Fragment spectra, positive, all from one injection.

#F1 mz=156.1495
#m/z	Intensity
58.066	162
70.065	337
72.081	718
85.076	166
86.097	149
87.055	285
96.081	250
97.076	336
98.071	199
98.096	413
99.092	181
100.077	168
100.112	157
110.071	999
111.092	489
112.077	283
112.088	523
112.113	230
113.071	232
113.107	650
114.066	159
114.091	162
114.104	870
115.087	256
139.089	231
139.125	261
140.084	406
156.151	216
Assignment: Tentative composition C8H18N3+. Eluted at 4.3 min.

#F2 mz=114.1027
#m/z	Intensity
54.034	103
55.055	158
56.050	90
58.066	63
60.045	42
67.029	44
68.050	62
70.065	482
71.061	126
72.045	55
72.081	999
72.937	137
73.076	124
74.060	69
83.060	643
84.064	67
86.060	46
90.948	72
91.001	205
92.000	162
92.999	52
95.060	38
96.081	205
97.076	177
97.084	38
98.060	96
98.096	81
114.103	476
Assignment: Likely formula C5H11N3 ([M+H]+, ion C5H12N3+). (p = 0.89). Eluted at 4.3 min.
Peaks:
- 114.103: C5H12N3+ (precursor)
- 97.076: C5H9N2+
- 83.060: C4H7N2+
- 73.076: C3H9N2+
- 72.081: C4H10N+
- 71.061: C3H7N2+
- 70.065: C4H8N+
- 68.050: C4H6N+
- 58.066: C3H8N+
- 56.050: C3H6N+
- 55.055: C4H7+
- 54.034: C3H4N+

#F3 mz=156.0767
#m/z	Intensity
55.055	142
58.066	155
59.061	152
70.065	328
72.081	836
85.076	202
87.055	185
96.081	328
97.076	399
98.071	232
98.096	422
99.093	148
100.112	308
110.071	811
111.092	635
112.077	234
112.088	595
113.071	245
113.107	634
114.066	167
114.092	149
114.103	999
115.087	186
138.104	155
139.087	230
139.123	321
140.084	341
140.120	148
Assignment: Tentative composition C6H10N3O2+. Eluted at 4.2 min.

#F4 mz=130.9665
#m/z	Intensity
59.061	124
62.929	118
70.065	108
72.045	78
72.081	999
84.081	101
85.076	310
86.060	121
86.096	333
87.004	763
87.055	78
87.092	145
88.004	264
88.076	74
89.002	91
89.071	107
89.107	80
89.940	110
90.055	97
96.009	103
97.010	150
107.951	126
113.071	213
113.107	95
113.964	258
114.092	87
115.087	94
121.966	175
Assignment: Formula: undetermined. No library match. Eluted at 4.3 min.

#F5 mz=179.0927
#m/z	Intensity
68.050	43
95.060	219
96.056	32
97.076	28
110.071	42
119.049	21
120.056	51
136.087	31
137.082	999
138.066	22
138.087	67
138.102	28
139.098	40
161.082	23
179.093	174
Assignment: Likely formula C8H10N4O ([M+H]+, ion C8H11N4O+). (p = 0.84). Eluted at 4.3 min.
Peaks:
- 179.093: C8H11N4O+ (precursor)
- 137.082: C6H9N4+
- 120.056: C6H6N3+
- 110.071: C5H8N3+
- 95.060: C5H7N2+
- 68.050: C4H6N+

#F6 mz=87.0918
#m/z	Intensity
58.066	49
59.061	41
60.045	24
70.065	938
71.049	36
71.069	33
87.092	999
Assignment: Tentatively Piperazine, C1CNCCN1 (C4H10N2, [M+H]+). (p = 0.70). Eluted at 4.2 min.
Peaks:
- 87.092: C4H11N2+ (precursor)
- 70.065: C4H8N+
- 59.061: C2H7N2+
- 58.066: C3H8N+
Structure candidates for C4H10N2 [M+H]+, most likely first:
- 70% Piperazine, C1CNCCN1
- 4% pyrrolidin-3-amine, NC1CCNC1
- 26% other

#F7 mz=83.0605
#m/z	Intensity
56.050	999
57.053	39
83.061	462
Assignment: Likely formula C4H6N2 ([M+H]+, ion C4H7N2+). (p = 0.95). Eluted at 4.2 min.
Peaks:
- 83.061: C4H7N2+ (precursor)
- 56.050: C3H6N+
Structure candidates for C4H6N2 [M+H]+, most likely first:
- 39% Fomepizole, Cc1cn[nH]c1
- 9% 4-methylimidazole, Cc1cnc[nH]1
- 52% other

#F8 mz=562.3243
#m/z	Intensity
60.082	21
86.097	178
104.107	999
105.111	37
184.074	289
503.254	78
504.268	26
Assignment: Tentatively the lipid LPC 18:0 (C26H54NO7P, [M+K]+). (p = 0.55). Eluted at 4.2 min.
Peaks:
- 503.254: C23H45KO7P+
- 104.107: C5H14NO+
- 86.097: C5H12N+

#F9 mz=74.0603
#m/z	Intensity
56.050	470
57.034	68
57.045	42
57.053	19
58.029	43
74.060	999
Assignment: Likely formula C3H7NO ([M+H]+, ion C3H8NO+). (p = 0.96). Eluted at 4.4 min.
Peaks:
- 74.060: C3H8NO+ (precursor)
- 58.029: C2H4NO+
- 57.034: C3H5O+
- 56.050: C3H6N+
Structure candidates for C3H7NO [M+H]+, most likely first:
- 24% Aminoacetone, CC(=O)CN
- 6% Acetone oxime, CC(C)=NO
- 3% N-Methylacetamide, CNC(C)=O
- 3% 3-Aminopropanal, NCCC=O
- 64% other

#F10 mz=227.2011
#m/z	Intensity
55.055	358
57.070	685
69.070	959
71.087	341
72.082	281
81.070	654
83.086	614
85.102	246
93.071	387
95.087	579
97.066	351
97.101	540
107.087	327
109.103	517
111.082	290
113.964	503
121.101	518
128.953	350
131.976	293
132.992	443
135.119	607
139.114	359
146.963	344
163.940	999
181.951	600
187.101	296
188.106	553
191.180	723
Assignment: Precursor loses 2 H2O to 191.180. Small ions: 97.101 C7H13+, 97.066 C6H9O+, 95.087 C7H11+, 85.102 C6H13+, 83.086 C6H11+, 81.070 C6H9+, 71.087 C5H11+, 69.070 C5H9+, 57.070 C4H9+, 55.055 C4H7+. Formula: undetermined. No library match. Eluted at 4.4 min.

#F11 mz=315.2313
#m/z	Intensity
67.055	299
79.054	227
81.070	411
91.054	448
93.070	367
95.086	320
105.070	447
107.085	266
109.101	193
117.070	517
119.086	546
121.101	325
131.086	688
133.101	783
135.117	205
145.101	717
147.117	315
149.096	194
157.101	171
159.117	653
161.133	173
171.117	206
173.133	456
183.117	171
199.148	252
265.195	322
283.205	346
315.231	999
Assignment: Tentatively the lipid FA 20:5;O methyl ester (C21H32O3, [M+H-H2O]+). (p = 0.68). Eluted at 4.4 min.
Peaks:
- 315.231: C21H31O2+ (precursor)
- 283.205: C20H27O+
- 265.195: C20H25+
- 199.148: C15H19+
- 183.117: C14H15+
- 173.133: C13H17+
- 171.117: C13H15+
- 161.133: C12H17+
- 159.117: C12H15+
- 157.101: C12H13+
- 149.096: C10H13O+
- 147.117: C11H15+
- 145.101: C11H13+
- 135.117: C10H15+
- 133.101: C10H13+
- 131.086: C10H11+
- 121.101: C9H13+
- 119.086: C9H11+
- 117.070: C9H9+
- 109.101: C8H13+
- 107.085: C8H11+
- 105.070: C8H9+
- 95.086: C7H11+
- 93.070: C7H9+
- 91.054: C7H7+
- 81.070: C6H9+
- 79.054: C6H7+
- 67.055: C5H7+

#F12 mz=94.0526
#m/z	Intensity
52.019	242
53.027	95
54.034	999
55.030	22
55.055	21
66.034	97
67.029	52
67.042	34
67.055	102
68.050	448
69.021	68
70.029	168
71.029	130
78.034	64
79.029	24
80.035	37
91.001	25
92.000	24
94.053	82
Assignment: Small ions: 78.034 C5H4N+, 67.029 C3H3N2+, 66.034 C4H4N+, 54.034 C3H4N+, 52.019 C3H2N+. Formula: undetermined. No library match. Eluted at 4.2 min.

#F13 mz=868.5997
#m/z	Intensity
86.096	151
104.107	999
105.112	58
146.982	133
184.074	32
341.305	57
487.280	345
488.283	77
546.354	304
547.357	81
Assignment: Small ions: 104.107 C5H14NO+, 86.096 C5H12N+. Possible markers: 104.107 (choline). Formula: undetermined. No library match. Eluted at 4.3 min.

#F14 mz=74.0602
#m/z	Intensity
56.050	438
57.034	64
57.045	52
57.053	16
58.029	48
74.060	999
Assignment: Likely formula C3H7NO ([M+H]+, ion C3H8NO+). (p = 0.96). Eluted at 4.2 min.
Peaks:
- 74.060: C3H8NO+ (precursor)
- 58.029: C2H4NO+
- 57.034: C3H5O+
- 56.050: C3H6N+
Structure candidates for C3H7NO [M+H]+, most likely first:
- 24% Aminoacetone, CC(=O)CN
- 6% Acetone oxime, CC(C)=NO
- 3% N-Methylacetamide, CNC(C)=O
- 3% 3-Aminopropanal, NCCC=O
- 64% other

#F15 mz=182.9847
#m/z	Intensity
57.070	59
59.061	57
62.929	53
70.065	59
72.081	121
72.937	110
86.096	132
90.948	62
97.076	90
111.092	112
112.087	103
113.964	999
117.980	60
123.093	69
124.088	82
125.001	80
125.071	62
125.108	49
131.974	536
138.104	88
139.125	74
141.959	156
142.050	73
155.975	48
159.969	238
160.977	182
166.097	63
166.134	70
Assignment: Likely inorganic or metal-containing ion. (p = 0.80). Eluted at 4.2 min.

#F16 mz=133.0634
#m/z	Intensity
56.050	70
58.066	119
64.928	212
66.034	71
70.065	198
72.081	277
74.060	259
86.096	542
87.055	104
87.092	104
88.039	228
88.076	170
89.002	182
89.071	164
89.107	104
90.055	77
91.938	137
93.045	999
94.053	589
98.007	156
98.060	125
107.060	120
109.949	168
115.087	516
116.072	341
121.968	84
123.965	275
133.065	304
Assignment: Small ions: 93.045 C5H5N2+, 86.096 C5H12N+, 66.034 C4H4N+, 56.050 C3H6N+. Possible markers: 86.096 (leucine or isoleucine immonium). Formula: undetermined. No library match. Eluted at 4.2 min.

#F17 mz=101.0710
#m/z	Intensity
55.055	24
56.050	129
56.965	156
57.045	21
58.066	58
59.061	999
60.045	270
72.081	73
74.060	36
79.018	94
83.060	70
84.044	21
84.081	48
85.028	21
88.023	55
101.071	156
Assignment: Likely formula C4H8N2O ([M+H]+, ion C4H9N2O+). (p = 0.78). Eluted at 4.2 min.
Peaks:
- 101.071: C4H9N2O+ (precursor)
- 83.060: C4H7N2+
- 60.045: C2H6NO+
- 59.061: C2H7N2+
- 58.066: C3H8N+
- 56.050: C3H6N+
Structure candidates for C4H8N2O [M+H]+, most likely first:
- 15% N-(1-aminoethenyl)acetamide, C=C(N)NC(C)=O
- 7% N-(methyliminomethyl)acetamide, CN=CNC(C)=O
- 78% other

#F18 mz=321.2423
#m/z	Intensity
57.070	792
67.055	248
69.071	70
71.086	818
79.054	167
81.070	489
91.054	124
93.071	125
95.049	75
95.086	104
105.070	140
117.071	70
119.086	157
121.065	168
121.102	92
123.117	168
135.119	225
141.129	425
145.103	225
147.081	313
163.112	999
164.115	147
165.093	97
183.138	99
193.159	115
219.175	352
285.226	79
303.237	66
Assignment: Tentative composition C18H34NaO3+. Another ion of the same compound would help confirm this. (p = 0.61). Eluted at 4.4 min.
Peaks:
- 219.175: C15H23O+
- 193.159: C13H21O+
- 183.138: C11H19O2+
- 163.112: C11H15O+
- 123.117: C9H15+
- 121.102: C9H13+
- 121.065: C8H9O+
- 119.086: C9H11+
- 105.070: C8H9+
- 95.086: C7H11+
- 95.049: C6H7O+
- 93.071: C7H9+
- 91.054: C7H7+
- 81.070: C6H9+
- 79.054: C6H7+
- 71.086: C5H11+
- 69.071: C5H9+
- 67.055: C5H7+
- 57.070: C4H9+

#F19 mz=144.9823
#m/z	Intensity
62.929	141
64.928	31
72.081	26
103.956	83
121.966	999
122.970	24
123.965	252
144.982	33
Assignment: Likely inorganic or metal-containing ion. (p = 0.80). Eluted at 4.2 min.

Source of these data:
Source: Mus musculus
MS platform: Q-Exactive
Preparation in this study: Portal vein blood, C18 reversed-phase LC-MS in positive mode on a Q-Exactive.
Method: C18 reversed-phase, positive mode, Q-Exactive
Medium: high-fat diet
Material: portal vein blood
Genotype: LDLR knockout
Study: Mouse Blood Metabolites
Keywords: Mouse, Blood
